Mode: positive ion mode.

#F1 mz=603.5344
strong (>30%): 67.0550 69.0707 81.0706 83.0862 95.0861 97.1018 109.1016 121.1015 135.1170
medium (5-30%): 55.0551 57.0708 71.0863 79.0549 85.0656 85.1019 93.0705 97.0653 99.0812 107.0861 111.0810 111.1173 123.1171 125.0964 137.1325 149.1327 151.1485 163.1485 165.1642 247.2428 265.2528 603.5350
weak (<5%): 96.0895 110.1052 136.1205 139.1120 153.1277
Small ions: 165.1642 C12H21+, 163.1485 C12H19+, 151.1485 C11H19+, 137.1325 C10H17+, 125.0964 C8H13O+, 123.1171 C9H15+, 121.1015 C9H13+, 111.1173 C8H15+, 111.0810 C7H11O+, 109.1016 C8H13+, 107.0861 C8H11+, 99.0812 C6H11O+, 97.1018 C7H13+, 97.0653 C6H9O+, 95.0861 C7H11+, 93.0705 C7H9+, 85.1019 C6H13+, 85.0656 C5H9O+, 83.0862 C6H11+, 81.0706 C6H9+, 79.0549 C6H7+, 71.0863 C5H11+, 69.0707 C5H9+, 67.0550 C5H7+, 57.0708 C4H9+, 55.0551 C4H7+. No formula scored well. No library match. Observed at 66.5 min.

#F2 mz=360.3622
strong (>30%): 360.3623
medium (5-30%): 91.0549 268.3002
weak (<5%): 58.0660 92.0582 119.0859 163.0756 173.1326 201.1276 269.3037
Small ions: 91.0549 C7H7+, 58.0660 C3H8N+. Possible markers: 91.0549 (benzyl or tropylium). No formula scored well. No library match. Observed at 66.4 min.

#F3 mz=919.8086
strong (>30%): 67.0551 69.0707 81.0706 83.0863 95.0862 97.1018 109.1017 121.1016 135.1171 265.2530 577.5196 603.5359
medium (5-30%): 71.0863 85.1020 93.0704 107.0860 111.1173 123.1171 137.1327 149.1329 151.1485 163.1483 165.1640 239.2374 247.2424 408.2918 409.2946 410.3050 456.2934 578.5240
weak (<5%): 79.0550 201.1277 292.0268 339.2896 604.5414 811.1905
Small ions: 165.1640 C12H21+, 163.1483 C12H19+, 151.1485 C11H19+, 137.1327 C10H17+, 123.1171 C9H15+, 121.1016 C9H13+, 111.1173 C8H15+, 109.1017 C8H13+, 107.0860 C8H11+, 97.1018 C7H13+, 95.0862 C7H11+, 93.0704 C7H9+, 85.1020 C6H13+, 83.0863 C6H11+, 81.0706 C6H9+, 71.0863 C5H11+, 69.0707 C5H9+, 67.0551 C5H7+. No formula scored well. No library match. Observed at 66.9 min.

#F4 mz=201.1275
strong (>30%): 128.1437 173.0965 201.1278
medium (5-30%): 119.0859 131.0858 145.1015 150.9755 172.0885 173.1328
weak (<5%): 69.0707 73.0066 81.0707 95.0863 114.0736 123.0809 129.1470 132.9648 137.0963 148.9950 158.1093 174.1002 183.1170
Small ions: 173.1328 C13H17+, 145.1015 C11H13+, 131.0858 C10H11+, 128.1437 C8H18N+, 119.0859 C9H11+. No formula scored well. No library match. Observed at 66.3 min.

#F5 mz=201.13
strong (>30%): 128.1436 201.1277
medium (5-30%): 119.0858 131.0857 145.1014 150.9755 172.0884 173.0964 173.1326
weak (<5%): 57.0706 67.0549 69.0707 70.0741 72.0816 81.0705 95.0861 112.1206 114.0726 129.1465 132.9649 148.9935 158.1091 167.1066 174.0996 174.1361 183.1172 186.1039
Small ions: 128.1436 C8H18N+. No formula scored well. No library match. Observed at 66.8 min.

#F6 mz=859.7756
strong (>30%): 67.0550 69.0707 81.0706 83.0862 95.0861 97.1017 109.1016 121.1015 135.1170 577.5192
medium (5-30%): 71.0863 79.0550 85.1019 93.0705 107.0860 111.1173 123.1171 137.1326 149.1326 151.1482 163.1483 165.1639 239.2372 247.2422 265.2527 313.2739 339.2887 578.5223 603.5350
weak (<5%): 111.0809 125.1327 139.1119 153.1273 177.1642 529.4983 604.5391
Small ions: 165.1639 C12H21+, 163.1483 C12H19+, 151.1482 C11H19+, 137.1326 C10H17+, 123.1171 C9H15+, 121.1015 C9H13+, 111.1173 C8H15+, 109.1016 C8H13+, 107.0860 C8H11+, 97.1017 C7H13+, 95.0861 C7H11+, 93.0705 C7H9+, 85.1019 C6H13+, 83.0862 C6H11+, 81.0706 C6H9+, 79.0550 C6H7+, 71.0863 C5H11+, 69.0707 C5H9+, 67.0550 C5H7+. No formula scored well. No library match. Observed at 66.3 min.

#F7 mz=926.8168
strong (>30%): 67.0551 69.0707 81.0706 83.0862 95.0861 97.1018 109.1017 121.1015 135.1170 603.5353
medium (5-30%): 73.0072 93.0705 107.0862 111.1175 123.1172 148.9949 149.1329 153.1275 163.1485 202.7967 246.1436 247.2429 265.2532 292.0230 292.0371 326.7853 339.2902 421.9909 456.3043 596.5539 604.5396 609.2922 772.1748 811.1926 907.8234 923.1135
Small ions: 163.1485 C12H19+, 123.1172 C9H15+, 121.1015 C9H13+, 111.1175 C8H15+, 109.1017 C8H13+, 107.0862 C8H11+, 97.1018 C7H13+, 95.0861 C7H11+, 93.0705 C7H9+, 83.0862 C6H11+, 81.0706 C6H9+, 69.0707 C5H9+, 67.0551 C5H7+. No formula scored well. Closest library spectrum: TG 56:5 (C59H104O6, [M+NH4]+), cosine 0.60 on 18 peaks; too weak to name it. Observed at 66.3 min.

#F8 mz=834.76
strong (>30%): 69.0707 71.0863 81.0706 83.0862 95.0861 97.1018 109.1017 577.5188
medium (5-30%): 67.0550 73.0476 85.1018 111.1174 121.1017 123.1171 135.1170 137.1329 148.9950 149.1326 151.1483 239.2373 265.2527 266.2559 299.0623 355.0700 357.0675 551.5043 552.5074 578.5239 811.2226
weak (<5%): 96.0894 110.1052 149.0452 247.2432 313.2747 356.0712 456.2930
Small ions: 151.1483 C11H19+, 137.1329 C10H17+, 123.1171 C9H15+, 121.1017 C9H13+, 111.1174 C8H15+, 109.1017 C8H13+, 97.1018 C7H13+, 95.0861 C7H11+, 85.1018 C6H13+, 83.0862 C6H11+, 81.0706 C6H9+, 71.0863 C5H11+, 69.0707 C5H9+, 67.0550 C5H7+. No formula scored well. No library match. Observed at 66.7 min.

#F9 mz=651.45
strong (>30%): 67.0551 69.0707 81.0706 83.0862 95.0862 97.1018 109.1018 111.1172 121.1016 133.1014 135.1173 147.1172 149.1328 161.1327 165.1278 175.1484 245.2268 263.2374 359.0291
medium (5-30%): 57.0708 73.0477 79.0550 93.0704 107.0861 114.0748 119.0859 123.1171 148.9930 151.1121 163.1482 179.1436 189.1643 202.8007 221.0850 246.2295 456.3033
Small ions: 163.1482 C12H19+, 161.1327 C12H17+, 147.1172 C11H15+, 133.1014 C10H13+, 123.1171 C9H15+, 121.1016 C9H13+, 119.0859 C9H11+, 111.1172 C8H15+, 109.1018 C8H13+, 107.0861 C8H11+, 97.1018 C7H13+, 95.0862 C7H11+, 93.0704 C7H9+, 83.0862 C6H11+, 81.0706 C6H9+, 79.0550 C6H7+, 69.0707 C5H9+, 67.0551 C5H7+, 57.0708 C4H9+. No formula scored well. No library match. Observed at 66.3 min.

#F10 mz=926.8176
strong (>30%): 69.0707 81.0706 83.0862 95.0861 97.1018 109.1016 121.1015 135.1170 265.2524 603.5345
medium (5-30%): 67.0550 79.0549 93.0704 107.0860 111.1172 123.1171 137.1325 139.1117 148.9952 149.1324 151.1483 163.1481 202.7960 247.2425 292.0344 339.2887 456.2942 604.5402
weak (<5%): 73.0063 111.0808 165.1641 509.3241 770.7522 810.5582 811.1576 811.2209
Small ions: 163.1481 C12H19+, 151.1483 C11H19+, 137.1325 C10H17+, 123.1171 C9H15+, 121.1015 C9H13+, 111.1172 C8H15+, 109.1016 C8H13+, 107.0860 C8H11+, 97.1018 C7H13+, 95.0861 C7H11+, 93.0704 C7H9+, 83.0862 C6H11+, 81.0706 C6H9+, 79.0549 C6H7+, 69.0707 C5H9+, 67.0550 C5H7+. No formula scored well. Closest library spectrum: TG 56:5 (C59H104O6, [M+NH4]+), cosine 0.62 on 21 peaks; too weak to name it. Observed at 67.0 min.

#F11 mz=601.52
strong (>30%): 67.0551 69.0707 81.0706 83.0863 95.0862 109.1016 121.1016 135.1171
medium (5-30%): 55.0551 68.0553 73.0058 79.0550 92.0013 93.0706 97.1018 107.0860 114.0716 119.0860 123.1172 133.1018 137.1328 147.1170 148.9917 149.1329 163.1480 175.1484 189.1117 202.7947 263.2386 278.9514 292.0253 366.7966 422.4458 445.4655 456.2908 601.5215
Small ions: 147.1170 C11H15+, 137.1328 C10H17+, 133.1018 C10H13+, 123.1172 C9H15+, 121.1016 C9H13+, 119.0860 C9H11+, 109.1016 C8H13+, 107.0860 C8H11+, 97.1018 C7H13+, 95.0862 C7H11+, 93.0706 C7H9+, 83.0863 C6H11+, 81.0706 C6H9+, 79.0550 C6H7+, 69.0707 C5H9+, 67.0551 C5H7+, 55.0551 C4H7+. No formula scored well. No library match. Observed at 66.8 min.

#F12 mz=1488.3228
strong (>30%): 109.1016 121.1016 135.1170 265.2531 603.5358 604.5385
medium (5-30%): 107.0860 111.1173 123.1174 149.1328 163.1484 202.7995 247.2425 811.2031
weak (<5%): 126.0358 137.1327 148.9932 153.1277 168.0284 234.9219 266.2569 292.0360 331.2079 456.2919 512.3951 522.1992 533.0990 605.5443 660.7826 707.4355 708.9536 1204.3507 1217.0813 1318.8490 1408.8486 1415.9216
Small ions: 163.1484 C12H19+, 123.1174 C9H15+, 121.1016 C9H13+, 111.1173 C8H15+, 109.1016 C8H13+, 107.0860 C8H11+. No formula scored well. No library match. Observed at 66.4 min.

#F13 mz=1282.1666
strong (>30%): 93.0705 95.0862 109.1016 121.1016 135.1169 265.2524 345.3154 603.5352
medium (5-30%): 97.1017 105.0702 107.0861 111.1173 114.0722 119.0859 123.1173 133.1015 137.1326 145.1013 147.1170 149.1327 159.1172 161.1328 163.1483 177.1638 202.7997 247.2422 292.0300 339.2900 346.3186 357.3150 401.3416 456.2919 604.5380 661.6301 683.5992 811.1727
Small ions: 163.1483 C12H19+, 161.1328 C12H17+, 159.1172 C12H15+, 147.1170 C11H15+, 145.1013 C11H13+, 137.1326 C10H17+, 133.1015 C10H13+, 123.1173 C9H15+, 121.1016 C9H13+, 119.0859 C9H11+, 111.1173 C8H15+, 109.1016 C8H13+, 107.0861 C8H11+, 105.0702 C8H9+, 97.1017 C7H13+, 95.0862 C7H11+, 93.0705 C7H9+. No formula scored well. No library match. Observed at 66.8 min.

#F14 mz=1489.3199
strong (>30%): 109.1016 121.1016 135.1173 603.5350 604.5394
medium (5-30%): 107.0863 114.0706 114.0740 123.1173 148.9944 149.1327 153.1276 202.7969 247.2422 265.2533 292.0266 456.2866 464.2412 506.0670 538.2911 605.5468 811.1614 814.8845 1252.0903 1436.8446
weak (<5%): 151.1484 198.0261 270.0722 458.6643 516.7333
Small ions: 123.1173 C9H15+, 121.1016 C9H13+, 109.1016 C8H13+, 107.0863 C8H11+. No formula scored well. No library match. Observed at 66.8 min.

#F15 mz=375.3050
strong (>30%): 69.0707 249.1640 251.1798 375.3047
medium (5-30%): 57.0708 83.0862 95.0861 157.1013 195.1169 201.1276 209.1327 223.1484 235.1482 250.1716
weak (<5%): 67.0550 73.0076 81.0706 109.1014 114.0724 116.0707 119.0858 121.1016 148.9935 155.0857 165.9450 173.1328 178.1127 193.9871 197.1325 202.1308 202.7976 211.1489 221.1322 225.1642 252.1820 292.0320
Small ions: 173.1328 C13H17+, 157.1013 C12H13+, 155.0857 C12H11+, 121.1016 C9H13+, 119.0858 C9H11+, 116.0707 C5H10NO2+, 109.1014 C8H13+, 95.0861 C7H11+, 83.0862 C6H11+, 81.0706 C6H9+, 69.0707 C5H9+, 67.0550 C5H7+, 57.0708 C4H9+. No formula scored well. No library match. Observed at 66.6 min.

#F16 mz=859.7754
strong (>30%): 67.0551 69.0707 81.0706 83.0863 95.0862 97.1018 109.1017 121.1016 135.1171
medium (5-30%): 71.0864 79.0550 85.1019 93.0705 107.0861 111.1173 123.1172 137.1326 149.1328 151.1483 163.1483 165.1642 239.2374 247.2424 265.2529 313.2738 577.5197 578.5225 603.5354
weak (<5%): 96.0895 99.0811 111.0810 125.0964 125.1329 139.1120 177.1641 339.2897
Small ions: 165.1642 C12H21+, 163.1483 C12H19+, 151.1483 C11H19+, 137.1326 C10H17+, 123.1172 C9H15+, 121.1016 C9H13+, 111.1173 C8H15+, 109.1017 C8H13+, 107.0861 C8H11+, 97.1018 C7H13+, 95.0862 C7H11+, 93.0705 C7H9+, 85.1019 C6H13+, 83.0863 C6H11+, 81.0706 C6H9+, 79.0550 C6H7+, 71.0864 C5H11+, 69.0707 C5H9+, 67.0551 C5H7+. No formula scored well. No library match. Observed at 67.0 min.

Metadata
Species: Aspergillus aculeatus
Mass spectrometer: Q Exactive
Study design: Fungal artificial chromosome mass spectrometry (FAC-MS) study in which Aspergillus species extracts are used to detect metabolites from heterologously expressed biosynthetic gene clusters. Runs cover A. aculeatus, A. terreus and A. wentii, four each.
Study: FAC-MS A terreus
